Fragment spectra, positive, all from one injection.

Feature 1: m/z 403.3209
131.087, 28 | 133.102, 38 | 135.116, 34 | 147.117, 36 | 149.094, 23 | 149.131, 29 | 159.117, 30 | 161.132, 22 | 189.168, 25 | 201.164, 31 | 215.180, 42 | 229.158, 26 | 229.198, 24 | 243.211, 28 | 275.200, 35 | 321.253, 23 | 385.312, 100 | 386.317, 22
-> Ion formula C26H43O3+; adduct and structure open. A better scan would help confirm this. tR 431 s.

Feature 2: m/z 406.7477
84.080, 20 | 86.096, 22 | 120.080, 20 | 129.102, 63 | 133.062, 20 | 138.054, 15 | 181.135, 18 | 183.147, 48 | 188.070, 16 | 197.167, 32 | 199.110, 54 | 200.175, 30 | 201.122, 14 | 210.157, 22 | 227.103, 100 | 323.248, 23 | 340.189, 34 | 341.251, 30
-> By mass alone: 129.102 C6H13N2O+, 120.080 C8H10N+. tR 179 s.

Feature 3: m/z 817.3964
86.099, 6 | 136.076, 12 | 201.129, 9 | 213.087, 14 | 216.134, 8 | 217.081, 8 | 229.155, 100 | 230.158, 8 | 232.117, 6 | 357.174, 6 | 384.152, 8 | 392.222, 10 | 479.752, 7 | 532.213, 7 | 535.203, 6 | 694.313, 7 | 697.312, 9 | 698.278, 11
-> By mass alone: 136.076 C8H10NO+. tR 228 s.

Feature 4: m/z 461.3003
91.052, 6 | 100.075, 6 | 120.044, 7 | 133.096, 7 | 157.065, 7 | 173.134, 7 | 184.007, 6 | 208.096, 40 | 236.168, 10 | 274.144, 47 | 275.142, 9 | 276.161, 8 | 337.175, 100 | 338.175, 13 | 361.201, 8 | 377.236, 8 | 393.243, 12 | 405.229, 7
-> Best ion formula, uncertain: C26H41N2O5+. tR 296 s.
Fragment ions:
m/z 100.075 C5H10NO+
m/z 120.044 C7H6NO+
m/z 133.096 C5H13N2O2+
m/z 157.065 C11H9O+
m/z 208.096 C11H14NO3+
m/z 274.144 C16H20NO3+
m/z 337.175 C17H25N2O5+
m/z 361.201 C21H29O5+

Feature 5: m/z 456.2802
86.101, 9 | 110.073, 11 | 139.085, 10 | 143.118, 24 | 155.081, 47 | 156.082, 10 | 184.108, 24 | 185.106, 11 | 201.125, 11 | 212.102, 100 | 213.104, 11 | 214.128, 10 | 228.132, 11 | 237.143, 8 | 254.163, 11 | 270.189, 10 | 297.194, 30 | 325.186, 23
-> Best ion formula, uncertain: C21H38N5O6+. A better scan would help confirm this. tR 189 s.
Fragment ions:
m/z 143.118 C7H15N2O+
m/z 155.081 C7H11N2O2+
m/z 184.108 C8H14N3O2+
m/z 201.125 C12H15N3+•
m/z 212.102 C9H14N3O3+
m/z 254.163 C13H22N2O3+•
m/z 297.194 C16H27NO4+•
m/z 325.186 C15H25N4O4+

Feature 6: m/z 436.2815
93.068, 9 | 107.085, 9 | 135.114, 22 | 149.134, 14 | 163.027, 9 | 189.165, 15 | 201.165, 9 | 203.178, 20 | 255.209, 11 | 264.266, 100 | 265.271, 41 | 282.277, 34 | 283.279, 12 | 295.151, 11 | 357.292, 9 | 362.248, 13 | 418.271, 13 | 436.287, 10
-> Best ion formula, uncertain: C21H43NO6P+. tR 372 s.

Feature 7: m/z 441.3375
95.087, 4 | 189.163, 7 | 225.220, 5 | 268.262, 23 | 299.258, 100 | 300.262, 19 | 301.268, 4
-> Best ion formula, uncertain: C29H45O3+. A better scan would help confirm this. tR 368 s.
Fragment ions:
m/z 189.163 C14H21+
m/z 299.258 C18H35O3+

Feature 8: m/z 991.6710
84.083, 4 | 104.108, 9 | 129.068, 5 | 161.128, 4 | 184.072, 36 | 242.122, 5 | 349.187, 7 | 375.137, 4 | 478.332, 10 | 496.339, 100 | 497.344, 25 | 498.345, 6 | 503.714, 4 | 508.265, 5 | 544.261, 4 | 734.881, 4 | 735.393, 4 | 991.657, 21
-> Ion C48H101N2O14P2+, likely [2M+H]+ of C24H50NO7P; structure open. This ion alone may not settle the call. tR 394 s.
Fragment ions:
m/z 104.108 C5H14NO+
m/z 161.128 C7H17N2O2+
m/z 184.072 C9H12O4+•
m/z 349.187 C15H30N2O5P+
m/z 478.332 C31H44NO3+
m/z 496.339 C24H51NO7P+
m/z 508.265 C23H43NO9P+
m/z 735.393 C31H65N2O13P2+

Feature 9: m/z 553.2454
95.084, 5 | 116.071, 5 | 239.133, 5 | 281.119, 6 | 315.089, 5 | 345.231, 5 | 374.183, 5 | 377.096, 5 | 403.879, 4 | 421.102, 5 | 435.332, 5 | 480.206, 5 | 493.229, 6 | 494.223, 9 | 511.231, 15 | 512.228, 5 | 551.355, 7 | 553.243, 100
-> By mass alone: 116.071 C5H10NO2+. tR 263 s.

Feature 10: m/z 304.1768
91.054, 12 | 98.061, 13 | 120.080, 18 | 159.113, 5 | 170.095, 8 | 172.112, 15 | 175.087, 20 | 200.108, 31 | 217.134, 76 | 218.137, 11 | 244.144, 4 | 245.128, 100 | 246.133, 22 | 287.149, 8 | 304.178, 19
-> Likely N=C(N)NCCCC1NC(=O)C(Cc2ccccc2)NC1=O or a close isomer (C15H21N5O2, [M+H]+). Class: Carboxylic acids and derivatives. tR 44 s.
Fragment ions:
m/z 91.054 C7H7+
m/z 120.080 C8H10N+
m/z 159.113 C7H15N2O2+
m/z 170.095 C12H12N+
m/z 172.112 C12H14N+
m/z 175.087 C10H11N2O+
m/z 217.134 C13H17N2O+ (C2H5N3O lost)
m/z 244.144 C14H18N3O+ (CH4N2O lost)
m/z 245.128 C14H17N2O2+ (CH5N3 lost)
m/z 287.149 C15H19N4O2+ (NH3 lost)
m/z 304.178 precursor
Ranked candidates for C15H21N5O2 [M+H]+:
N=C(N)NCCCC1NC(=O)C(Cc2ccccc2)NC1=O, p=0.73
other, p=0.27

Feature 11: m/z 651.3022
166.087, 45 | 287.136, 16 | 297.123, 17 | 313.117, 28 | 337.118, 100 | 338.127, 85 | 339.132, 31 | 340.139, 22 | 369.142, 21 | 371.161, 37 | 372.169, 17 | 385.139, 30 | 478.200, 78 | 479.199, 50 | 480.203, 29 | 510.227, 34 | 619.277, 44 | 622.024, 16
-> Ion C34H43N4O9+, likely [M+H]+ of C34H42N4O9; structure open. Class: Tetrapyrroles and derivatives. tR 228 s.
Fragment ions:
m/z 166.087 C9H12NO2+
m/z 287.136 C13H21NO6+•
m/z 297.123 C17H17N2O3+
m/z 313.117 C17H17N2O4+
m/z 337.118 C19H17N2O4+
m/z 340.139 C16H22NO7+
m/z 369.142 C17H23NO8+•
m/z 371.161 C23H21N3O2+•
m/z 372.169 C23H22N3O2+
m/z 385.139 C20H21N2O6+
m/z 478.200 C31H28NO4+
m/z 510.227 C32H32NO5+
Ranked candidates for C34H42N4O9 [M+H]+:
COC(=O)C1C(=O)c2c([nH]c(CC3NC(=O)C(C)=C3CCO)c2C)C1c1[nH]c(CC2NC(=O)C(CCO)=C2C)c(C)c1CCC(=O)O (in silico), p=0.17
other, p=0.83

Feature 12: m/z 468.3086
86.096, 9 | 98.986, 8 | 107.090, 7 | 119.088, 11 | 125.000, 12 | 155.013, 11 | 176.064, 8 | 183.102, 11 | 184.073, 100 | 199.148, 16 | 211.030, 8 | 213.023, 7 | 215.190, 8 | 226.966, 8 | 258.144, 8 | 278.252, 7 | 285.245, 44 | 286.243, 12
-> Best ion formula, uncertain: C22H47NO7P+. Class: Glycerophospholipids. tR 350 s.
Fragment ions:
m/z 86.096 C5H12N+
m/z 125.000 C2H6O4P+
m/z 183.102 C10H15O3+
m/z 184.073 C5H15NO4P+
m/z 199.148 C15H19+
m/z 285.245 C20H31N+•

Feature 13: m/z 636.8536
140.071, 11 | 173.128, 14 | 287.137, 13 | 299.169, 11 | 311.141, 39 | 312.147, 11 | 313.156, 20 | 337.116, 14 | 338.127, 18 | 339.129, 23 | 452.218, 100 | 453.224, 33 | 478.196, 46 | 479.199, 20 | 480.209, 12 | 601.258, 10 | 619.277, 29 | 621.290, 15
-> By mass alone: 173.128 C8H17N2O2+. tR 206 s.

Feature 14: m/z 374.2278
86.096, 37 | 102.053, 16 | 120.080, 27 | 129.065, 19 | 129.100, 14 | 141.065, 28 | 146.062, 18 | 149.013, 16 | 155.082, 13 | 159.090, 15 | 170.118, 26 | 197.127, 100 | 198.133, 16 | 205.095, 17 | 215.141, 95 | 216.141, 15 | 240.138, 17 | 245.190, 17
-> Best ion formula, uncertain: C17H32N3O6+. tR 178 s.
Fragment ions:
m/z 86.096 C5H12N+
m/z 120.080 C8H10N+
m/z 141.065 C6H9N2O2+
m/z 155.082 C7H11N2O2+
m/z 170.118 C9H16NO2+
m/z 197.127 C10H17N2O2+
m/z 240.138 C16H18NO+
Ranked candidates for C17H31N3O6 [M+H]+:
Glu-Ile-Leu, CCC(C)C(NC(=O)C(N)CCC(=O)O)C(=O)NC(CC(C)C)C(=O)O, p=0.10
Leu-Glu-Leu, CC(C)CC(N)C(=O)NC(CCC(=O)O)C(=O)NC(CC(C)C)C(=O)O, p=0.05
Glu-Leu-Ile, CCC(C)C(NC(=O)C(CC(C)C)NC(=O)C(N)CCC(=O)O)C(=O)O, p=0.03
other, p=0.82

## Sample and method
Source: Mus musculus
MS platform: impact
Method: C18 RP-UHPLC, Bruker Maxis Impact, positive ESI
Health: healthy
Material: caecum tissue
Extract: methanol-water (1:1)
Dataset: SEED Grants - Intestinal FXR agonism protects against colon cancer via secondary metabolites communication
